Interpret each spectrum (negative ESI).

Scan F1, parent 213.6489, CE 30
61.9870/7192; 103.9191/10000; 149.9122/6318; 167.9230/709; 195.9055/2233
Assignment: Likely inorganic or metal-containing ion. Estimated probability 0.80. Observed at 3.5 min.

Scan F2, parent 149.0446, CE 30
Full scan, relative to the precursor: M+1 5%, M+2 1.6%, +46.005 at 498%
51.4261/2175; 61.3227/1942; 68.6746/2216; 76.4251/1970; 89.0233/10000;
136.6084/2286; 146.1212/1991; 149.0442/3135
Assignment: Ion formula probably C5H9O5-. This scan alone may not settle the call. Observed at 9.9 min.

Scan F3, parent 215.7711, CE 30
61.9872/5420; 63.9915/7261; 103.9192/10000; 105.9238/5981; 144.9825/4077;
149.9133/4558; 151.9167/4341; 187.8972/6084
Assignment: Likely inorganic or metal-containing ion. Estimated probability 0.65. Observed at 3.1 min.

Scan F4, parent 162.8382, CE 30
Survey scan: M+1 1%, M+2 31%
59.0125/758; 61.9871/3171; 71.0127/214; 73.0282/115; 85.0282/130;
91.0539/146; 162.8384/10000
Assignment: No annotation. Observed at 4.1 min.

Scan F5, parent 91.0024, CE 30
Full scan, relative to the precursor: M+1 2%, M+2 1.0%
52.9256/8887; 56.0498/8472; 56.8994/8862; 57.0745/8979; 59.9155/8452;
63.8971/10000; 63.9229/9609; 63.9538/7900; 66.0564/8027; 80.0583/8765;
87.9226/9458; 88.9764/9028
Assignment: Likely inorganic or metal-containing ion. Estimated probability 0.65. Observed at 3.7 min.

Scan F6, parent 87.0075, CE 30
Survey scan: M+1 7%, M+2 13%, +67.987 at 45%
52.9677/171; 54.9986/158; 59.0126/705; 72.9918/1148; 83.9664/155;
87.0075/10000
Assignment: Neutral losses: CO to 59.0126. Small ions: 72.9918 C2HO3-, 59.0126 C2H3O2-. Observed at 7.4 min.

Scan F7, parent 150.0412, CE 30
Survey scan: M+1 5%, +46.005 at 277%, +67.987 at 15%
107.0352/872 C4H3N4- (loss of HNCO); 108.0194/769 C4H2N3O- (loss of CH2N2); 126.0300/1365; 133.0146/10000; 150.0413/6968 precursor
Assignment: Tentatively guanine, Nc1nc(O)c2[nH]cnc2n1 (C5H5N5O, [M-H]-). This scan alone may not settle the call. Estimated probability 0.66. Observed at 6.4 min.
Possible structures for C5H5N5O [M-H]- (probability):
66% guanine, Nc1nc(O)c2[nH]cnc2n1
34% other

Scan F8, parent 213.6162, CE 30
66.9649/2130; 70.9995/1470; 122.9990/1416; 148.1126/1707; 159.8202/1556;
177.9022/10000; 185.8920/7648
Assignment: Likely inorganic or metal-containing ion. Estimated probability 0.65. Observed at 5.8 min.

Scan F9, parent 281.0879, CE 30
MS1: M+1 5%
71.0127/8633 C3H3O2-; 73.0286/2732 C3H5O2-; 85.0280/2700 C4H5O2-; 88.9867/4448 C2HO4-; 99.0075/3438 C4H3O3-;
101.0233/4036 C4H5O3-; 112.9868/3884 C4HO4-; 113.0238/2179 C5H5O3-; 122.8938/2466; 148.9093/4495;
161.0451/7988 C6H9O5-; 235.0820/10000; 237.8387/2281; 262.9046/2301
Assignment: Composition C10H17O9-; not identified further. Estimated probability 0.98. Observed at 4.7 min.

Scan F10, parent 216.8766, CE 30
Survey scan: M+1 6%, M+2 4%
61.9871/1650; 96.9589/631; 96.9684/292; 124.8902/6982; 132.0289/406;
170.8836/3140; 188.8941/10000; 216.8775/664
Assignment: Likely inorganic or metal-containing ion. Estimated probability 0.80. Observed at 10.3 min.

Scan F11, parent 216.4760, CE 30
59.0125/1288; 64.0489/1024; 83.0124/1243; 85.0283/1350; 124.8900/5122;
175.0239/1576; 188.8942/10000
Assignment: Not annotated. Observed at 2.7 min.

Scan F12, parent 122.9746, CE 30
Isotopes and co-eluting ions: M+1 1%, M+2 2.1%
79.9561/10000; 94.9797/6982 CH3O3S- (loss of CO); 122.9747/9346 precursor
Assignment: C2H3O4S-; most likely C2H4O4S as [M-H]-. No structure assigned. Estimated probability 0.84. Observed at 3.7 min.

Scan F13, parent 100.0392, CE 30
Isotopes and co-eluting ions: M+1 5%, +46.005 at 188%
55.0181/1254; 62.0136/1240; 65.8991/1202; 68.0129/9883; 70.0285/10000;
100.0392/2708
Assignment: Neutral losses: CH2O to 70.0285, CH4O to 68.0129, CH3NO to 55.0181. Small ions: 70.0285 C3H4NO-, 68.0129 C3H2NO-, 55.0181 C3H3O-. Observed at 8.9 min.

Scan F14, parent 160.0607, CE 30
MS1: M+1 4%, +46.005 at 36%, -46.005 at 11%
59.0124/1627 C2H3O2-; 61.9870/1743; 70.0285/751 C3H4NO- (loss of C3H6O3); 72.0441/2031 C3H6NO- (loss of C3H4O3); 82.0286/1237 C4H4NO- (loss of C2H6O3);
88.0393/6987 C3H6NO2- (loss of C3H4O2); 98.0235/10000 C4H4NO2- (loss of C2H6O2); 100.0392/5049 C4H6NO2- (loss of C2H4O2); 112.0393/644 C5H6NO2- (loss of CH4O2); 152.0093/355
Assignment: Ion formula probably C6H10NO4-. Estimated probability 0.71. Observed at 8.9 min.

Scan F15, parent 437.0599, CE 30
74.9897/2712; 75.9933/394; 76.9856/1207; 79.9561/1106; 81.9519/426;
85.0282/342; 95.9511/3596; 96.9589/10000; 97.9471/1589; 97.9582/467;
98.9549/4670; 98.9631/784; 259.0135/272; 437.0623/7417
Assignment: Likely inorganic or metal-containing ion. Estimated probability 0.80. Observed at 5.5 min.

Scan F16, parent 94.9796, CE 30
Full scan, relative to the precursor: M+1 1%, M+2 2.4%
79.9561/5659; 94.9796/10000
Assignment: Likely inorganic or metal-containing ion. Estimated probability 0.65. Observed at 5.9 min.

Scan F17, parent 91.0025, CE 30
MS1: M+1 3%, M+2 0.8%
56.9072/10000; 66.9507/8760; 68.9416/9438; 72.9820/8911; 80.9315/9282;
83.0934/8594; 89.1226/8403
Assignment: Likely inorganic or metal-containing ion. Estimated probability 0.65. Observed at 7.9 min.

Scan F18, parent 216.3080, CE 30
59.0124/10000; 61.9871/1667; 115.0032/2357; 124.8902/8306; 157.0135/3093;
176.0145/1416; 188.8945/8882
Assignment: Unassigned. Observed at 2.9 min.

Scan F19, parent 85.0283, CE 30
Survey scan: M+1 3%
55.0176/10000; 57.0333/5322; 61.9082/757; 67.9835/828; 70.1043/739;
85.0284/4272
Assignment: Neutral losses: CO to 57.0333, CH2O to 55.0176. Small ions: 57.0333 C3H5O-, 55.0176 C3H3O-. Observed at 4.7 min.

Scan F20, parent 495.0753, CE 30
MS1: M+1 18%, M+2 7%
74.9897/2150 C2H3OS-; 79.9561/1027; 95.9511/3418; 96.9589/10000 HO4S-; 122.0236/1141 C6H4NO2-;
209.9897/381; 259.0123/351; 274.9906/239; 372.0422/261; 495.0753/4275 precursor
Assignment: C17H23N2O11S2-; most likely C17H24N2O11S2 as [M-H]-. No structure assigned. Estimated probability 0.90. Observed at 6.2 min.
Possible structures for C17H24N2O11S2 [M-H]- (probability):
15% O=C(OCCCCC(=NOS(=O)(=O)O)SC1OC(CO)C(O)C(O)C1O)c1cccnc1 (in silico)
85% other

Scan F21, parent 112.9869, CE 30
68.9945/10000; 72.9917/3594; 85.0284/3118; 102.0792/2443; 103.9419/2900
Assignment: Small ions: 72.9917 C2HO3-. Observed at 5.6 min.

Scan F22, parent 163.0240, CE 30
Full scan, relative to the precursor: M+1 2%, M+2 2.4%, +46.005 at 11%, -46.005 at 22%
57.0333/301; 61.9871/1254; 71.0128/284; 99.0076/2634 C4H3O3- (loss of CH2O2 + H2O); 101.0232/1362 C4H5O3- (loss of CH2O3);
117.0182/1122 C4H5O4- (loss of CH2O2); 119.0339/2273 C4H7O4- (loss of CO2); 145.0133/10000 C5H5O5- (loss of H2O); 163.0241/2490 precursor
Assignment: Ion formula probably C5H7O6-. This scan alone may not settle the call. Estimated probability 0.89. Observed at 8.8 min.

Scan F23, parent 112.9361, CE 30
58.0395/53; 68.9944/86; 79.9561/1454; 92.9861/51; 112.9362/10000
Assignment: Likely inorganic or metal-containing ion. Estimated probability 0.65. Observed at 9.8 min.

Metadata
Sample origin: Arabidopsis thaliana
Acquired on: Thermo Q Exactive HF hybrid Orbitrap
Sample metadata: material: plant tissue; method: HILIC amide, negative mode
Project: Arabidopsis Nit1 knockout metabolomics
